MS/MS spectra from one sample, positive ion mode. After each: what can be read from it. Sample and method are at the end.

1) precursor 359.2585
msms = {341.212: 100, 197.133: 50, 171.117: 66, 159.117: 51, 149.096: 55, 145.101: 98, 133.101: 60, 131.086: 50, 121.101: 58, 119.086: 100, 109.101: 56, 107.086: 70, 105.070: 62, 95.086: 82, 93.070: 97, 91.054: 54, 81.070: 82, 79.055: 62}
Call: By mass alone: 171.117 C13H15+, 149.096 C10H13O+, 131.086 C10H11+, 119.086 C9H11+, 109.101 C8H13+, 107.086 C8H11+, 105.070 C8H9+, 95.086 C7H11+, 93.070 C7H9+, 91.054 C7H7+, 81.070 C6H9+, 79.055 C6H7+. Possible markers: 91.054 (benzyl or tropylium). No confident formula. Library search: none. Eluted at 580 s.

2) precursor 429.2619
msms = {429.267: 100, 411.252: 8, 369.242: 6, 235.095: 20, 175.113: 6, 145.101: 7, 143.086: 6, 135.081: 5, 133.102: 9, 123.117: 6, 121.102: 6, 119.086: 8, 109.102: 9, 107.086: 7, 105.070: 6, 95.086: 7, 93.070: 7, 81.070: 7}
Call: By mass alone: 135.081 C9H11O+, 123.117 C9H15+, 119.086 C9H11+, 109.102 C8H13+, 107.086 C8H11+, 105.070 C8H9+, 95.086 C7H11+, 93.070 C7H9+, 81.070 C6H9+. No confident formula. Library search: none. Eluted at 583 s.

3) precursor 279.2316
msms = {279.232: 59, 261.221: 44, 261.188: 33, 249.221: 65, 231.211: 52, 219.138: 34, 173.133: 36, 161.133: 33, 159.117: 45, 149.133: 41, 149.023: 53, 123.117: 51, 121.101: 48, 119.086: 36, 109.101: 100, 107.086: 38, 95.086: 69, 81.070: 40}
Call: By mass alone: 161.133 C12H17+, 149.133 C11H17+, 123.117 C9H15+, 119.086 C9H11+, 109.101 C8H13+, 107.086 C8H11+, 95.086 C7H11+, 81.070 C6H9+. No confident formula. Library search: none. Eluted at 589 s.

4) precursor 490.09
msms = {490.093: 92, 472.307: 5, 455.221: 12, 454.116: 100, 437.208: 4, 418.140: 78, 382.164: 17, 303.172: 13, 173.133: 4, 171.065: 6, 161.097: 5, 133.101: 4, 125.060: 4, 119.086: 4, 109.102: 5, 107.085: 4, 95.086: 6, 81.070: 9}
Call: By mass alone: 95.086 C7H11+, 81.070 C6H9+. No confident formula. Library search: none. Eluted at 591 s.

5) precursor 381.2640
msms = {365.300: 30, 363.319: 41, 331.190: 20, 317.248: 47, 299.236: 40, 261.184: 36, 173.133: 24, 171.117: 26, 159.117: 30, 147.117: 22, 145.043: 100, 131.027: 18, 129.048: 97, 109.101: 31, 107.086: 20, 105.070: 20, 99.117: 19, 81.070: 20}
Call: By mass alone: 173.133 C13H17+, 171.117 C13H15+, 147.117 C11H15+, 109.101 C8H13+, 107.086 C8H11+, 105.070 C8H9+, 99.117 C7H15+, 81.070 C6H9+. No confident formula. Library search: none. Eluted at 599 s.

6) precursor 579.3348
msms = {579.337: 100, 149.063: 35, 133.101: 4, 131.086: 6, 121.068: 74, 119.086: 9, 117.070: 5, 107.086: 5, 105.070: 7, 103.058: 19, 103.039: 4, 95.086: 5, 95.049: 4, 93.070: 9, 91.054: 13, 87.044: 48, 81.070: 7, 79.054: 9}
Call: By mass alone: 131.086 C10H11+, 119.086 C9H11+, 117.070 C9H9+, 107.086 C8H11+, 105.070 C8H9+, 103.039 C4H7O3+, 95.086 C7H11+, 95.049 C6H7O+, 93.070 C7H9+, 91.054 C7H7+, 87.044 C4H7O2+, 81.070 C6H9+, 79.054 C6H7+. Possible markers: 91.054 (benzyl or tropylium). No confident formula. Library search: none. Eluted at 606 s.

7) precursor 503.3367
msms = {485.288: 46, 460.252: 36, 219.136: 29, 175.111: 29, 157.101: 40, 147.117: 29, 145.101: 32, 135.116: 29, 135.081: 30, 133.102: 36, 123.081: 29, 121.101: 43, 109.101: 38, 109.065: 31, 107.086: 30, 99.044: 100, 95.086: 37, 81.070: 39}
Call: By mass alone: 147.117 C11H15+, 135.081 C9H11O+, 123.081 C8H11O+, 109.101 C8H13+, 109.065 C7H9O+, 107.086 C8H11+, 99.044 C5H7O2+, 95.086 C7H11+, 81.070 C6H9+. No confident formula. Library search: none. Eluted at 617 s.

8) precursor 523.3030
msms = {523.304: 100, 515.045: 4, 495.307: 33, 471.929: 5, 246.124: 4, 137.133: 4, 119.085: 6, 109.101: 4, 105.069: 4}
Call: By mass alone: 137.133 C10H17+, 119.085 C9H11+, 109.101 C8H13+. No confident formula. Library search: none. Eluted at 645 s.

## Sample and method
Source given for the study: environmental samples
Mass spectrometer: Q Exactive
Study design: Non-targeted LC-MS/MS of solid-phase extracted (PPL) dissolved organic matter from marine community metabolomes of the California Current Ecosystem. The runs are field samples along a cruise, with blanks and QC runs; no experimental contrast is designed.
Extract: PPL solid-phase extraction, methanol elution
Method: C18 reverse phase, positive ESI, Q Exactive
Material: seawater dissolved organic matter
Latitude and longitude as deposited: 34.85 N, 121.49 W
Title: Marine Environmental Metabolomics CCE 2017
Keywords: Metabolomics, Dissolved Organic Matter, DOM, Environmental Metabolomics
